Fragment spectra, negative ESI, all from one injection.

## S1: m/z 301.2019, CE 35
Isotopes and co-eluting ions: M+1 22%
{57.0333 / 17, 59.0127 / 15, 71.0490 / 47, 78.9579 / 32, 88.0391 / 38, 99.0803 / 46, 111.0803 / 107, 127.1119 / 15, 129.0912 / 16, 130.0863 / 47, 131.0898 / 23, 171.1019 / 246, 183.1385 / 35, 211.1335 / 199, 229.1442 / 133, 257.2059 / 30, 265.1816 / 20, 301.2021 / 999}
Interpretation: By mass alone: 129.0912 C7H13O2-, 127.1119 C8H15O-, 111.0803 C7H11O-, 88.0391 C3H6NO2-, 59.0127 C2H3O2-, 57.0333 C3H5O-. Retention time: 2.2 min.

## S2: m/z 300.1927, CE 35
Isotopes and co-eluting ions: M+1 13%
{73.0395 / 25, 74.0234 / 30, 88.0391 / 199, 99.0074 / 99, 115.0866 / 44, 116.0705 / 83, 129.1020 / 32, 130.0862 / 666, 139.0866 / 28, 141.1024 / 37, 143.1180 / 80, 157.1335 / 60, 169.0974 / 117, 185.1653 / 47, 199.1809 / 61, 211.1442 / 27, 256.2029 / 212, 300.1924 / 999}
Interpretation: By mass alone: 157.1335 C8H17N2O-, 143.1180 C7H15N2O-, 141.1024 C7H13N2O-, 130.0862 C6H12NO2-, 116.0705 C5H10NO2-, 115.0866 C5H11N2O-, 99.0074 C4H3O3-, 88.0391 C3H6NO2-. Retention time: 2.3 min.

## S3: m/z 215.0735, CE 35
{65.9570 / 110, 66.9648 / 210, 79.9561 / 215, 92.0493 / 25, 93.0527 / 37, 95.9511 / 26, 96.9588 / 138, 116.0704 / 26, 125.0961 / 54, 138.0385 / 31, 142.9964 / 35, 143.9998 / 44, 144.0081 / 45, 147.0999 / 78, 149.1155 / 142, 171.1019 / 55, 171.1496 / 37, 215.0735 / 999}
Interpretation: By mass alone: 125.0961 C8H13O-. The spectrum may be mixed. Retention time: 2.3 min.

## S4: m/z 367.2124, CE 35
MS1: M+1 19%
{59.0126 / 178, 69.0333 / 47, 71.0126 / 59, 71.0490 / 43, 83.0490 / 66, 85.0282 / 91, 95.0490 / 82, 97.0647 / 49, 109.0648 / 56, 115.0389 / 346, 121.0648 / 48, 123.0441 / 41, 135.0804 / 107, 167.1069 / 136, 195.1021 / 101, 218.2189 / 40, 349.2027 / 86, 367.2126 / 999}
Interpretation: By mass alone: 135.0804 C9H11O-, 123.0441 C7H7O2-, 121.0648 C8H9O-, 115.0389 C5H7O3-, 109.0648 C7H9O-, 85.0282 C4H5O2-, 71.0126 C3H3O2-, 59.0126 C2H3O2-. Retention time: 2.3 min.

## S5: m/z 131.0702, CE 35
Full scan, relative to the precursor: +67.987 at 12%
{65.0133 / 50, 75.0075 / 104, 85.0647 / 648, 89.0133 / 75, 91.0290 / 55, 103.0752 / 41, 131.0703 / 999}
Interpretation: Mass differences fit CH2O2 to 85.0647, C4H8 to 75.0075. By mass alone: 75.0075 C2H3O3-. Retention time: 2.3 min.

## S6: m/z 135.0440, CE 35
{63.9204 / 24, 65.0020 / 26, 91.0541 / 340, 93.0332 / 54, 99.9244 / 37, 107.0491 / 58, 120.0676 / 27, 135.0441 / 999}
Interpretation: Mass differences fit CO2 to 91.0541. By mass alone: 107.0491 C7H7O-, 91.0541 C7H7-. The spectrum may be mixed. Retention time: 2.3 min.

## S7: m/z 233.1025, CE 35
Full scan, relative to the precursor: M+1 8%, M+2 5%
{81.0334 / 168 "C5H5O- loss of C5H12O5", 83.0490 / 999 "C5H7O- loss of C5H10O5", 127.0390 / 55 "C6H7O3- loss of C4H10O3", 145.0496 / 46 "C6H9O4- loss of C4H8O2", 233.1028 / 69 "C10H17O6- (precursor)"}
Interpretation: Best ion formula, uncertain: C10H17O6-. (p = 0.72). Retention time: 2.4 min.
Possible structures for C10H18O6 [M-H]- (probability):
- 6-[2-(2-hydroxyethoxy)ethoxy]-6-oxohexanoic acid, O=C(O)CCCCC(=O)OCCOCCO 16%
- 6-(2,4-dihydroxybutoxy)-6-oxohexanoic acid, O=C(O)CCCCC(=O)OCC(O)CCO 3%
- none of these 81%

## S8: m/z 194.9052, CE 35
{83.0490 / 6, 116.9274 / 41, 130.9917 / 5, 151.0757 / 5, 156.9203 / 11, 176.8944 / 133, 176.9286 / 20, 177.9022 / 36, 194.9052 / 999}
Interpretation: Likely inorganic or metal-containing ion. (p = 0.80). Retention time: 2.5 min.

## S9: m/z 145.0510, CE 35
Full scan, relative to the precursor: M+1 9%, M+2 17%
{54.9474 / 67, 64.0181 / 74 "C4H2N- loss of C3H3N3", 77.0135 / 119 "C4HN2- loss of C3H4N2", 99.0803 / 116, 100.9248 / 334, 118.0398 / 999 "C6H4N3- loss of HCN", 135.0661 / 58, 145.0511 / 384 "C7H5N4- (precursor)"}
Interpretation: Best ion formula, uncertain: C7H5N4-. (p = 0.81). Retention time: 2.5 min.

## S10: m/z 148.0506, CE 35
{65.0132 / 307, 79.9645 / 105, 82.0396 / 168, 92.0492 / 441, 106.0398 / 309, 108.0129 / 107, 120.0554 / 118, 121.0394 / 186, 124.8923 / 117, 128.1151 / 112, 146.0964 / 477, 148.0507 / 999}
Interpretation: Mass differences fit HCN to 121.0394, CO to 120.0554, C2H2O to 106.0398. By mass alone: 120.0554 C6H6N3-, 106.0398 C5H4N3-, 92.0492 C6H6N-, 82.0396 C3H4N3-. Retention time: 2.5 min.

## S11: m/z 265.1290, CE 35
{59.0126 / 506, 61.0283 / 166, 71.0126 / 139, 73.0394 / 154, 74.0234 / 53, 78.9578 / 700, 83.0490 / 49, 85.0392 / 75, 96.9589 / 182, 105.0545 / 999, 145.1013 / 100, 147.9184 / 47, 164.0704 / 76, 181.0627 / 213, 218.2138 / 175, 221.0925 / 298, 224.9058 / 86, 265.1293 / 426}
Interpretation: Ion C11H21O7-, likely [M-H]- of C11H22O7; structure open. Retention time: 2.5 min.

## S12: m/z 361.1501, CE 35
{81.0333 / 170 "C5H5O-", 83.0489 / 999 "C5H7O-", 101.0595 / 85 "C5H9O2-", 127.0391 / 53 "C6H7O3-", 145.0496 / 203 "C6H9O4-", 219.2717 / 38, 233.1027 / 248, 361.1500 / 457 "C16H25O9- (precursor)"}
Interpretation: Tentatively O=C(O)CCCCC(=O)OCCOCCOC(=O)CCCCC(=O)O or a related isomer (C16H26O9, [M-H]-). (p = 0.52). Retention time: 2.5 min.
Possible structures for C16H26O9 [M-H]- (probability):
- O=C(O)CCCCC(=O)OCCOCCOC(=O)CCCCC(=O)O 40%
- none of these 60%

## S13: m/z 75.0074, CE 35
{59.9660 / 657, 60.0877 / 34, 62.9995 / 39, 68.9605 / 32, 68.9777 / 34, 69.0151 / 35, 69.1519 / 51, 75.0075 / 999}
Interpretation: Likely inorganic or metal-containing ion. (p = 0.65). Retention time: 2.6 min.

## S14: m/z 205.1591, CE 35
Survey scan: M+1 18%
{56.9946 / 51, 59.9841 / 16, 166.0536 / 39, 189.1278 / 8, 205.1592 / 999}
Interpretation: Best ion formula, uncertain: C14H21O-. May be an in-source fragment. Retention time: 2.7 min.

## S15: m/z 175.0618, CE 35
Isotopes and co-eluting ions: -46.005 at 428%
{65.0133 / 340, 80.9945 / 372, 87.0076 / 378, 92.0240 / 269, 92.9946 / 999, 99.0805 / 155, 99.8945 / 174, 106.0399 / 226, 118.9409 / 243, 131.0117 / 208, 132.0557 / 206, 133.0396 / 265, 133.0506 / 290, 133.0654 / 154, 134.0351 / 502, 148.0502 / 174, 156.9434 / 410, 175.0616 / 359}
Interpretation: Best ion formula, uncertain: C8H7N4O-. A better scan would help confirm this. Retention time: 2.7 min.

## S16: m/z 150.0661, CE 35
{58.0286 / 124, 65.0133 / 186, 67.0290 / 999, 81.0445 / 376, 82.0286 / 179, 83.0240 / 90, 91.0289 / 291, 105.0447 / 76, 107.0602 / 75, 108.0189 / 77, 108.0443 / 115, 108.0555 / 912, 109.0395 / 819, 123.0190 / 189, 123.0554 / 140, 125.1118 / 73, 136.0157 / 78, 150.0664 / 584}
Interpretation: Mass differences fit C2H2O to 108.0555. By mass alone: 123.0554 C6H7N2O-, 109.0395 C5H5N2O-, 108.0555 C5H6N3-, 108.0443 C6H6NO-, 108.0189 C4H2N3O-, 107.0602 C6H7N2-, 105.0447 C6H5N2-, 91.0289 C5H3N2-, 83.0240 C3H3N2O-, 82.0286 C4H4NO-, 81.0445 C4H5N2-, 67.0290 C3H3N2-, 58.0286 C2H4NO-. Retention time: 2.7 min.

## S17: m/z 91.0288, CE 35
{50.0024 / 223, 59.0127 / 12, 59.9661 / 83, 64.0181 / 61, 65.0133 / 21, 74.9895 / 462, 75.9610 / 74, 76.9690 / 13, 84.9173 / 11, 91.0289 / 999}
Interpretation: By mass alone: 64.0181 C4H2N-. The spectrum may be mixed. Retention time: 2.7 min.

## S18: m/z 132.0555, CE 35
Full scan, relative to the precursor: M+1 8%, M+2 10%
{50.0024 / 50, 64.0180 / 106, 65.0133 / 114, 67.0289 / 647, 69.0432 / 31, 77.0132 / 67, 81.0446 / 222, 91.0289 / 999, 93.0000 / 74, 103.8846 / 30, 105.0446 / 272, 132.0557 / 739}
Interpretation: Mass differences fit HCN to 105.0446. By mass alone: 105.0446 C6H5N2-, 91.0289 C5H3N2-, 64.0180 C4H2N-. Retention time: 2.7 min.

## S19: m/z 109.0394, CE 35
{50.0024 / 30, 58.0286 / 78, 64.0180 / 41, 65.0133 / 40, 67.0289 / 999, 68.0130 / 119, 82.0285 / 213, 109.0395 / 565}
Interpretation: Mass differences fit HCN to 82.0285, C2H2O to 67.0289. By mass alone: 82.0285 C4H4NO-, 68.0130 C3H2NO-, 67.0289 C3H3N2-. Retention time: 2.7 min.

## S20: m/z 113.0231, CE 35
{55.0177 / 31, 57.0334 / 242 "C3H5O- loss of C2O2", 68.9945 / 98, 69.0655 / 20, 71.0124 / 20, 83.0129 / 24, 84.0205 / 161, 85.0283 / 999 "C4H5O2- loss of CO", 113.0233 / 167 "C5H5O3- (precursor)"}
Interpretation: Ion C5H5O3-, likely [M-H]- of C5H6O3; structure open. (p = 0.89). Retention time: 2.7 min.
Possible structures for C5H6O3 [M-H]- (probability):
- CC1=C(O)C(=O)CO1 33%
- 2-methyloxolane-3,4-dione, CC1OCC(=O)C1=O 6%
- 3-hydroxy-2H-pyran-5-one, O=C1C=C(O)COC1 4%
- none of these 57%

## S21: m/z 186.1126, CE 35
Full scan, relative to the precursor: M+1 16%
{57.0334 / 35, 65.0133 / 29, 80.9157 / 38, 97.0648 / 110 "C6H9O- loss of C3H7NO2", 118.0398 / 20, 121.0509 / 213, 123.0805 / 40 "C8H11O- loss of CH5NO2", 125.0597 / 27, 125.0962 / 888 "C8H13O- loss of CH3NO2", 126.0991 / 18, 132.0557 / 47, 142.1229 / 40 "C8H16NO- loss of CO2", 144.0558 / 61, 145.0513 / 21, 159.0666 / 79, 168.1023 / 39 "C9H14NO2- loss of H2O", 186.1130 / 999 "C9H16NO3- (precursor)"}
Interpretation: Ion C9H16NO3-, likely [M-H]- of C9H17NO3; structure open. (p = 0.85). Retention time: 2.8 min.

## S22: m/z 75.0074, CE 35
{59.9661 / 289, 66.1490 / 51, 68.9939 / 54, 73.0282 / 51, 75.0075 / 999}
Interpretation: Likely inorganic or metal-containing ion. A better scan would help confirm this. (p = 0.78). Retention time: 2.8 min.

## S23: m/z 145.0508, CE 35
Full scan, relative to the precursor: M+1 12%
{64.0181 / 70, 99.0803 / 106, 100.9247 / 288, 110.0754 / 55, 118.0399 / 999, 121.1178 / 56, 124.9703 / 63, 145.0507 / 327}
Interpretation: Mass differences fit HCN to 118.0399. By mass alone: 118.0399 C6H4N3-, 64.0181 C4H2N-. Retention time: 2.8 min.

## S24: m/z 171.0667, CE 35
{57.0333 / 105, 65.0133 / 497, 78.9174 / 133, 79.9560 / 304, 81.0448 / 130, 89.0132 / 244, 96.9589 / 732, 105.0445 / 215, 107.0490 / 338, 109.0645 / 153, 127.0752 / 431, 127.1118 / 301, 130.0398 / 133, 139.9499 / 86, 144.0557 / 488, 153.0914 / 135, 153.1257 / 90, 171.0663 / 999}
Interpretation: Mass differences fit HCN to 144.0557, CO2 to 127.0752, CH2O2 + H2O to 107.0490. By mass alone: 130.0398 C7H4N3-, 127.0752 C7H11O2-, 107.0490 C7H7O-, 81.0448 C4H5N2-, 57.0333 C3H5O-. The spectrum may be mixed. Retention time: 2.9 min.

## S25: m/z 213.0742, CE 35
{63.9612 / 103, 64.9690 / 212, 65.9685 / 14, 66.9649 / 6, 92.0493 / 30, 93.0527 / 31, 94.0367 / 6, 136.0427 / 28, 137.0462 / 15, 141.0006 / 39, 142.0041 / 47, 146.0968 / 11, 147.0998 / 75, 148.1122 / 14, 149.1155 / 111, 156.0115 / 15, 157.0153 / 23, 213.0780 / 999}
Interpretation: By mass alone: 92.0493 C6H6N-. The spectrum may be mixed. Retention time: 2.9 min.

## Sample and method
Mass spectrometer: Q Exactive
Latitude and longitude as deposited: 48.15 N, 123.01 W
Treatment: 13C7,15N-labelled homarine
Material: marine particulate matter on filter
Setting: Puget Sound seawater, 8 m depth, summer
Time: 48 hours
Dose: 90 nM
Method: HILIC negative mode DDA
Project: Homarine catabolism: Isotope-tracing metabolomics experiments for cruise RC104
